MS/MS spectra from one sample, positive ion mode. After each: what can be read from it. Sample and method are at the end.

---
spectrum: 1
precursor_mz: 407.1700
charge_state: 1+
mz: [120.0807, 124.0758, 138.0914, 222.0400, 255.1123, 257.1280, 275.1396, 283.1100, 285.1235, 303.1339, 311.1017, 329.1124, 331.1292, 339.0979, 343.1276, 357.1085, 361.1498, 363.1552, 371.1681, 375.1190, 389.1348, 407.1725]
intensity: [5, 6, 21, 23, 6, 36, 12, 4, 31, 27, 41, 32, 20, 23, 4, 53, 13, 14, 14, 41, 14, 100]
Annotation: Low-mass fragments fit 138.0914 C8H12NO+, 124.0758 C7H10NO+, 120.0807 C8H10N+. Formula: undetermined. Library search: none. Elutes at 140 s.

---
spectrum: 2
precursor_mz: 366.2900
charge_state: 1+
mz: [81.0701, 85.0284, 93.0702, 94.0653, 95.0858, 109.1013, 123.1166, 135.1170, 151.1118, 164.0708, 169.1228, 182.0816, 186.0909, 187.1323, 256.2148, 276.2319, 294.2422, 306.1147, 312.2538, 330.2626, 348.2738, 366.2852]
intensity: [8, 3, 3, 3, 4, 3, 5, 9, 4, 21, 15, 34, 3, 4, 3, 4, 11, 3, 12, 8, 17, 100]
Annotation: Low-mass fragments fit 151.1118 C10H15O+, 135.1170 C10H15+, 123.1166 C9H15+, 109.1013 C8H13+, 95.0858 C7H11+, 94.0653 C6H8N+, 93.0702 C7H9+, 85.0284 C4H5O2+, 81.0701 C6H9+. Formula: undetermined. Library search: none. Elutes at 139 s.

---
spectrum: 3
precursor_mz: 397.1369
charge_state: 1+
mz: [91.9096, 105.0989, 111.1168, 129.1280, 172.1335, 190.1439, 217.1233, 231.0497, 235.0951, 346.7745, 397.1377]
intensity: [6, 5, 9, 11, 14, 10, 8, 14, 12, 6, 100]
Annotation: Likely formula C19H22N2O6 ([M+Na]+, ion C19H22N2NaO6+). This ion alone may not settle the call. Elutes at 136 s.
Annotated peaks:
  111.1168: C8H15+
  129.1280: C8H17O+
  172.1335: C9H18NO2+
  217.1233: C14H17O2+
  231.0497: C10H10NNaO4+•
  235.0951: C11H16NaO4+
  397.1377: C19H22N2NaO6+ (precursor)

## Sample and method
Species: Cucumis melo
Mass spectrometer: q-exactive
Material: leaf
Treatment: untreated seeds (control)
Time: 45 days plant
Study: Bacterized plants 2 - control and 3610
